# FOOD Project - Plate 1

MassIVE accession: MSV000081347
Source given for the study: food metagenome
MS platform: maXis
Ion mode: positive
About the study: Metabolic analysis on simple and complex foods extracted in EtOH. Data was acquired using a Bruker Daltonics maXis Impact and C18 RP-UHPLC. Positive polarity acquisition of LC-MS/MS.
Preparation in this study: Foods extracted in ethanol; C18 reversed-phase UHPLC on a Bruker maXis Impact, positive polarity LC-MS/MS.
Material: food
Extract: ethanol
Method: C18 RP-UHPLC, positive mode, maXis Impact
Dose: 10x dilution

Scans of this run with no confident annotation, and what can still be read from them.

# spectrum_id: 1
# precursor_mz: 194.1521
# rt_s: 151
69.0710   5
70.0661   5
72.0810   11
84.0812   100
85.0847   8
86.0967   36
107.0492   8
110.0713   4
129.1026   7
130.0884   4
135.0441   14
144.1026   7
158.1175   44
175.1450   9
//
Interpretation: Fragments with one fitting formula: 107.0492 C7H7O+, 86.0967 C5H12N+, 84.0812 C5H10N+, 72.0810 C4H10N+. No formula scored well. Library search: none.

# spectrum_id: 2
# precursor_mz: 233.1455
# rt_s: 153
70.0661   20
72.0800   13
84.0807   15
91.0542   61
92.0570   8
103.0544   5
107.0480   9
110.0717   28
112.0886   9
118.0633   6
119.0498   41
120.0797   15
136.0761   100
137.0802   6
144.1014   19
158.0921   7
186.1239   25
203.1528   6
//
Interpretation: No formula scored well. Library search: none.

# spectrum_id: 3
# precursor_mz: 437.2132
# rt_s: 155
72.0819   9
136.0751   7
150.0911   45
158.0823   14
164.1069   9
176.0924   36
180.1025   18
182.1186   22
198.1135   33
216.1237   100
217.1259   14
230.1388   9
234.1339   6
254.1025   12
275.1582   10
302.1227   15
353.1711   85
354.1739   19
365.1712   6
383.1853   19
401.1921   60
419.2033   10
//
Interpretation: Neutral losses: H2O to 419.2033, 2 H2O to 401.1921. No formula scored well. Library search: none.

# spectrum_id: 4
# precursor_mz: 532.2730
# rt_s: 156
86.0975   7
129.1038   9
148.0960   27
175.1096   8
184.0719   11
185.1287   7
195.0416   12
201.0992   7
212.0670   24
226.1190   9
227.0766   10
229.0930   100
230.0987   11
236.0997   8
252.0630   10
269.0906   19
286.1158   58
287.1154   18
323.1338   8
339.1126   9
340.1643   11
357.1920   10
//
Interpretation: No formula scored well. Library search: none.

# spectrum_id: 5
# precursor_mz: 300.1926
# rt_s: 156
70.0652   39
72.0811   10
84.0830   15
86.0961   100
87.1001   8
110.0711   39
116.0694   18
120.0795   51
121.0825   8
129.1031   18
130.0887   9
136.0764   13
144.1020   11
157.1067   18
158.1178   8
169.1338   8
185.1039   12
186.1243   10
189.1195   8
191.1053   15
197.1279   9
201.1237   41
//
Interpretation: Ion formula probably C14H26N3O4+. A better scan would help confirm this. Confidence 0.84.
Peaks: 201.1237: C9H17N2O3+ loss of C5H9NO; 197.1279: C10H17N2O2+; 186.1243: C8H16N3O2+; 169.1338: C9H17N2O+; 158.1178: C8H16NO2+; 144.1020: C7H14NO2+; 136.0764: C8H10NO+; 129.1031: C6H13N2O+; 110.0711: C5H8N3+; 86.0961: C5H12N+; 72.0811: C4H10N+; 70.0652: C4H8N+
Ranked candidates for C14H25N3O4 [M+H]+: 0.15 Ala-Pro-Ile, CCC(C)C(NC(=O)C1CCCN1C(=O)C(C)N)C(=O)O; 0.10 Ala-Pro-Leu, CC(C)CC(NC(=O)C1CCCN1C(=O)C(C)N)C(=O)O; 0.03 CCC(C)C(NC(=O)C1CCCN1C(=O)CNC)C(=O)O (in silico); 0.72 none of these

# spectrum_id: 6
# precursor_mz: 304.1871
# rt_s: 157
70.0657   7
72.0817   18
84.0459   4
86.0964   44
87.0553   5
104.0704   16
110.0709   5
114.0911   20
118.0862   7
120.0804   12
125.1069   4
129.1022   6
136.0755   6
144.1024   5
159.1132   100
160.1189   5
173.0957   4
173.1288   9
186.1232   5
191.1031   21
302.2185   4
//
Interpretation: C13H26N3O5+; most likely C13H25N3O5 as [M+H]+. No structure assigned. Confidence 0.88.
Peaks: 191.1031: C7H15N2O4+; 186.1232: C8H16N3O2+; 173.1288: C8H17N2O2+; 173.0957: C12H13O+; 159.1132: C7H15N2O2+; 144.1024: C7H14NO2+; 136.0755: C8H10NO+; 129.1022: C6H13N2O+; 125.1069: C7H13N2+; 120.0804: C8H10N+; 118.0862: C5H12NO2+; 114.0911: C6H12NO+; 110.0709: C5H8N3+; 104.0704: C4H10NO2+; 87.0553: C3H7N2O+; 86.0964: C5H12N+; 72.0817: C4H10N+; 70.0657: C4H8N+

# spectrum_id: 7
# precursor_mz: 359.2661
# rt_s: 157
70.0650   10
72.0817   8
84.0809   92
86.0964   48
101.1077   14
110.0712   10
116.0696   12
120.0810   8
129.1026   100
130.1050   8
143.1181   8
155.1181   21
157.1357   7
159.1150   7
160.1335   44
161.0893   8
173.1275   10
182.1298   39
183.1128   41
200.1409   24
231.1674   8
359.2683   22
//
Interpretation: Tentative formulas, best first: C17H35N4O4+ (81% of fragment height). Top candidate: [M+H]+ of C17H34N4O4. If C17H35N4O4+: main product ions: 183.1128 C9H15N2O2+, 182.1298 C9H16N3O+, 160.1335 C8H18NO2+, 155.1181 C8H15N2O+, 143.1181 C7H15N2O+, 129.1026 C6H13N2O+, 120.0810 C8H10N+, 110.0712 C5H8N3+, 101.1077 C5H13N2+, 86.0964 C5H12N+, 84.0809 C5H10N+, 72.0817 C4H10N+, 70.0650 C4H8N+. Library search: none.

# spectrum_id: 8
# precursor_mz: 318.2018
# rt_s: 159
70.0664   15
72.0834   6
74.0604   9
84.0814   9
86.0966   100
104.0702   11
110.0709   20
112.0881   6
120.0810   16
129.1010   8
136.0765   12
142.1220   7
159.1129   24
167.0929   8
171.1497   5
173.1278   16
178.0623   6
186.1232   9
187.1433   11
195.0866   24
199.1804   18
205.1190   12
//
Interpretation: Fragments with one fitting formula: 171.1497 C9H19N2O+, 167.0929 C7H11N4O+, 159.1129 C7H15N2O2+, 120.0810 C8H10N+, 110.0709 C5H8N3+, 104.0702 C4H10NO2+, 86.0966 C5H12N+, 84.0814 C5H10N+, 74.0604 C3H8NO+. No formula scored well. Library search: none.

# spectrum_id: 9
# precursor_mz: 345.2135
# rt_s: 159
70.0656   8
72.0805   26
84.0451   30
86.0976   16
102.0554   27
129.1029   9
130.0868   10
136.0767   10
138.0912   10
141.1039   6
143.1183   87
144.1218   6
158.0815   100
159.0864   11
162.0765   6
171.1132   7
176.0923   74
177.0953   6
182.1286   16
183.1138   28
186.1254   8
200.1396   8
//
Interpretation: Ion formula probably C15H29N4O5+. Another ion of the same compound would help confirm this. Confidence 0.89.
Peaks: 200.1396: C9H18N3O2+; 183.1138: C9H15N2O2+; 182.1286: C9H16N3O+; 176.0923: C7H14NO4+; 171.1132: C8H15N2O2+; 162.0765: C6H12NO4+; 158.0815: C7H12NO3+; 143.1183: C7H15N2O+; 138.0912: C8H12NO+; 136.0767: C8H10NO+; 130.0868: C6H12NO2+; 129.1029: C6H13N2O+; 102.0554: C4H8NO2+; 84.0451: C4H6NO+; 72.0805: C4H10N+; 70.0656: C4H8N+

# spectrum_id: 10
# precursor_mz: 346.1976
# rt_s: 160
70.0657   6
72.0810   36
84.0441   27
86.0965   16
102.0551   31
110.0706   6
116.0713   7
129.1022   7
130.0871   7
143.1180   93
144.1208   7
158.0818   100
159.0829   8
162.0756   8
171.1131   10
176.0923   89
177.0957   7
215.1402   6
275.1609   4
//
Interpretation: C15H28N3O6+; most likely C15H27N3O6 as [M+H]+. No structure assigned. Confidence 0.86.
Peaks: 275.1609: C12H23N2O5+ loss of C3H5NO; 215.1402: C10H19N2O3+; 176.0923: C7H14NO4+; 171.1131: C8H15N2O2+; 162.0756: C6H12NO4+; 158.0818: C7H12NO3+; 143.1180: C7H15N2O+; 130.0871: C6H12NO2+; 129.1022: C6H13N2O+; 116.0713: C5H10NO2+; 110.0706: C5H8N3+; 102.0551: C4H8NO2+; 86.0965: C5H12N+; 84.0441: C4H6NO+; 72.0810: C4H10N+; 70.0657: C4H8N+
Ranked candidates for C15H27N3O6 [M+H]+: 0.14 CCOC(=O)C(CCC(=O)O)NC(=O)C(NC(=O)C(C)N)C(C)C (in silico); 0.86 none of these

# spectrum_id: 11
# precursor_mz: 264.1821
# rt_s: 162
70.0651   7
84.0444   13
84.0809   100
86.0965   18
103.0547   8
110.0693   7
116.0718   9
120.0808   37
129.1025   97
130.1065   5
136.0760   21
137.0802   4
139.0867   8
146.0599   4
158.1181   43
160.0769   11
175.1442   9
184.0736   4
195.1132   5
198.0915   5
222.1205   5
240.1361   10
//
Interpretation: Fragments with one fitting formula: 158.1181 C8H16NO2+, 139.0867 C7H11N2O+, 129.1025 C6H13N2O+, 86.0965 C5H12N+, 84.0809 C5H10N+, 70.0651 C4H8N+. No formula scored well. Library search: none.

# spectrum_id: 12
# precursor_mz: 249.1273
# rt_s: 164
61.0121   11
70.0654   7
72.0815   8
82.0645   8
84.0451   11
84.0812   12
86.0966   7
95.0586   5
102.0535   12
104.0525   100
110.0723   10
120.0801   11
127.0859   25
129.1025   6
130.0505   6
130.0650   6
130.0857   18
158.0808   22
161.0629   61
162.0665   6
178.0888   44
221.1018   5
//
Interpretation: C10H21N2O3S+; most likely C10H20N2O3S as [M+H]+. No structure assigned. Likely class: Carboxylic acids and derivatives. Confidence 0.86.
Peaks: 161.0629: C7H13O2S+ loss of C3H8N2O; 158.0808: C7H12NO3+ loss of C3H9NS; 130.0857: C6H12NO2+; 130.0650: C9H8N+; 130.0505: C5H8NO3+; 129.1025: C6H13N2O+; 127.0859: C6H11N2O+; 120.0801: C8H10N+; 104.0525: C4H10NS+; 86.0966: C5H12N+; 84.0812: C5H10N+; 84.0451: C4H6NO+; 82.0645: C5H8N+; 72.0815: C4H10N+; 70.0654: C4H8N+

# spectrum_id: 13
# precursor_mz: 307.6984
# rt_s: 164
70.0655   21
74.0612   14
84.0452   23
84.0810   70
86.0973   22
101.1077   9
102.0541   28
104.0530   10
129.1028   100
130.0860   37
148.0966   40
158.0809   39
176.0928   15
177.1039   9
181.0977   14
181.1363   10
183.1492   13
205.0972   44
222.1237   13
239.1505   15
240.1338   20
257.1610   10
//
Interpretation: Fragments with one fitting formula: 101.1077 C5H13N2+, 84.0810 C5H10N+, 84.0452 C4H6NO+, 70.0655 C4H8N+. No formula scored well. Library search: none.

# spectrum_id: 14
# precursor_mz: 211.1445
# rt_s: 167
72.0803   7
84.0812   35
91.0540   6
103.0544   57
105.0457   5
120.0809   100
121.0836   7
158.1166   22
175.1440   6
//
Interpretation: Ion formula probably C11H19N2O2+. Another ion of the same compound would help confirm this. Confidence 0.61.
Peaks: 120.0809: C8H10N+ loss of C3H9NO2; 105.0457: C6H5N2+; 103.0544: C8H7+; 91.0540: C7H7+; 84.0812: C5H10N+; 72.0803: C4H10N+

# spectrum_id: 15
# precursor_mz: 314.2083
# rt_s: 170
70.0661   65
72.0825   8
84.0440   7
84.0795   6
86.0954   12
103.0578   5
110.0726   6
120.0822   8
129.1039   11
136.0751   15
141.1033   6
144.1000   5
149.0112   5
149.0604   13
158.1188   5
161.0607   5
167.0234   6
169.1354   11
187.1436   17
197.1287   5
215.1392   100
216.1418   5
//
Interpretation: Ion formula probably C15H28N3O4+. Another ion of the same compound would help confirm this. Confidence 0.85.
Peaks: 215.1392: C10H19N2O3+ loss of C5H9NO; 197.1287: C10H17N2O2+; 187.1436: C9H19N2O2+; 161.0607: C10H9O2+; 149.0604: C9H9O2+; 141.1033: C7H13N2O+; 136.0751: C8H10NO+; 84.0440: C4H6NO+; 70.0661: C4H8N+

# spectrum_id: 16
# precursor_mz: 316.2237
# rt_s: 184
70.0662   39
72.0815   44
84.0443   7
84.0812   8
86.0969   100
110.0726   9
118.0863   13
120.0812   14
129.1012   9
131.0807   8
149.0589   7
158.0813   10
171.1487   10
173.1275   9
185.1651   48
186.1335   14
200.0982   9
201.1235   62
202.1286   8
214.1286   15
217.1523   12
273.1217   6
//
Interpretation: C15H30N3O4+; most likely C15H29N3O4 as [M+H]+. No structure assigned. Confidence 0.78.
Peaks: 201.1235: C9H17N2O3+; 185.1651: C10H21N2O+; 171.1487: C9H19N2O+; 158.0813: C7H12NO3+; 120.0812: C8H10N+; 118.0863: C5H12NO2+; 86.0969: C5H12N+; 84.0812: C5H10N+; 84.0443: C4H6NO+; 72.0815: C4H10N+; 70.0662: C4H8N+

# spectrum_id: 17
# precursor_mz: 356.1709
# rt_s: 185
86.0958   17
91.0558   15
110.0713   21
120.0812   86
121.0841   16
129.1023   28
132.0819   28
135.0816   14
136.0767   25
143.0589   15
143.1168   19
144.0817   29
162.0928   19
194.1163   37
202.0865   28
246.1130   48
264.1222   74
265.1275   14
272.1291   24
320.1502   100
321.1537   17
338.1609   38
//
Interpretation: Neutral losses: H2O to 338.1609, 2 H2O to 320.1502. Fragments with one fitting formula: 129.1023 C6H13N2O+, 120.0812 C8H10N+, 110.0713 C5H8N3+. No formula scored well. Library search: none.

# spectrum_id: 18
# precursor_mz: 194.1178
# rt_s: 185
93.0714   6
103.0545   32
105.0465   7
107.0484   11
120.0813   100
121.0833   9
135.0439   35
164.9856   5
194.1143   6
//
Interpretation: Tentatively Ethyl L-phenylalanate, CCOC(=O)C(N)Cc1ccccc1 (C11H15NO2, [M+H]+). Confidence 0.63.
Peaks: 135.0439: C8H7O2+ loss of C3H9N; 120.0813: C8H10N+ loss of C3H6O2; 107.0484: C7H7O+ loss of C4H9NO; 103.0545: C8H7+ loss of C3H9NO2
Ranked candidates for C11H15NO2 [M+H]+: 0.63 Ethyl L-phenylalanate, CCOC(=O)C(N)Cc1ccccc1; 0.37 none of these

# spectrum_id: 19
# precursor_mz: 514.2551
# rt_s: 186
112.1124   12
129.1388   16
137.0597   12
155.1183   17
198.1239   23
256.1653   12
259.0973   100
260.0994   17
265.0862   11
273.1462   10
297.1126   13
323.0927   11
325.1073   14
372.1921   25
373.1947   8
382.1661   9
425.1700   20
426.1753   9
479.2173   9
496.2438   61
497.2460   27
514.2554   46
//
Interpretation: Ion formula probably C27H36N3O7+. Confidence 0.65.
Peaks: 514.2554: precursor; 496.2438: C27H34N3O6+ loss of H2O; 479.2173: C27H31N2O6+ loss of H2O + NH3; 425.1700: C23H25N2O6+ loss of C4H11NO; 382.1661: C22H24NO5+; 372.1921: C20H26N3O4+; 325.1073: C19H17O5+; 323.0927: C19H15O5+; 297.1126: C18H17O4+; 265.0862: C17H13O3+; 259.0973: C15H15O4+; 256.1653: C12H22N3O3+; 198.1239: C9H16N3O2+; 155.1183: C8H15N2O+; 137.0597: C8H9O2+; 129.1388: C7H17N2+; 112.1124: C7H14N+

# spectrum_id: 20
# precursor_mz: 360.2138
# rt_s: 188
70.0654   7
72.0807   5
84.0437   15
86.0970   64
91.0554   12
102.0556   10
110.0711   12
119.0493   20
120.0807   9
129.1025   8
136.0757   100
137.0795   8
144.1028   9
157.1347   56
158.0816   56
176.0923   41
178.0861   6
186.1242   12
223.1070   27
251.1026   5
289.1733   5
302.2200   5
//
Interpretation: Ion formula probably C16H30N3O6+. A better scan would help confirm this. Confidence 0.79.
Peaks: 186.1242: C8H16N3O2+; 178.0861: C10H12NO2+; 176.0923: C7H14NO4+; 158.0816: C7H12NO3+; 157.1347: C8H17N2O+; 144.1028: C7H14NO2+; 136.0757: C8H10NO+; 129.1025: C6H13N2O+; 120.0807: C8H10N+; 119.0493: C8H7O+; 110.0711: C5H8N3+; 102.0556: C4H8NO2+; 86.0970: C5H12N+; 84.0437: C4H6NO+; 72.0807: C4H10N+; 70.0654: C4H8N+
Ranked candidates for C16H29N3O6 [M+H]+: 0.11 Leu-Glu-Val, CC(C)CC(N)C(=O)NC(CCC(=O)O)C(=O)NC(C(=O)O)C(C)C; 0.08 Ile-Glu-Val, CCC(C)C(N)C(=O)NC(CCC(=O)O)C(=O)NC(C(=O)O)C(C)C; 0.07 Glu-Leu-Val, CC(C)CC(NC(=O)C(N)CCC(=O)O)C(=O)NC(C(=O)O)C(C)C; 0.06 Glu-Ile-Val, CCC(C)C(NC(=O)C(N)CCC(=O)O)C(=O)NC(C(=O)O)C(C)C; 0.68 none of these

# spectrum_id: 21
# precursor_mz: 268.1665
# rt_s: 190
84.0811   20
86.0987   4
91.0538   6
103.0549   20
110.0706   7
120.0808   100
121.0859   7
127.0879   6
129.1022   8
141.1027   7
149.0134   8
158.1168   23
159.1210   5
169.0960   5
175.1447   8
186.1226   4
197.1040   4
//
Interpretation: Fragments with one fitting formula: 141.1027 C7H13N2O+, 129.1022 C6H13N2O+, 120.0808 C8H10N+, 103.0549 C8H7+, 91.0538 C7H7+, 84.0811 C5H10N+. Tentative formulas, best first: C13H22N3O3+ (56% of fragment height). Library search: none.

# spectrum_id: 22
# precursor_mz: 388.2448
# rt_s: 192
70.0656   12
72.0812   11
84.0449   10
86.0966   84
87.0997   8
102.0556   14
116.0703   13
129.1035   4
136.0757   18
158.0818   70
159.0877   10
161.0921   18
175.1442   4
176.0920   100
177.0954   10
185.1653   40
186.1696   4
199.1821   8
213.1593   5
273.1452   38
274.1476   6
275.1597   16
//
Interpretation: Ion formula probably C18H34N3O6+. Confidence 0.53.
Peaks: 275.1597: C12H23N2O5+; 273.1452: C12H21N2O5+; 213.1593: C11H21N2O2+; 185.1653: C10H21N2O+; 176.0920: C7H14NO4+; 175.1442: C8H19N2O2+; 161.0921: C6H13N2O3+; 158.0818: C7H12NO3+; 136.0757: C8H10NO+; 116.0703: C5H10NO2+; 102.0556: C4H8NO2+; 86.0966: C5H12N+; 84.0449: C4H6NO+; 72.0812: C4H10N+; 70.0656: C4H8N+
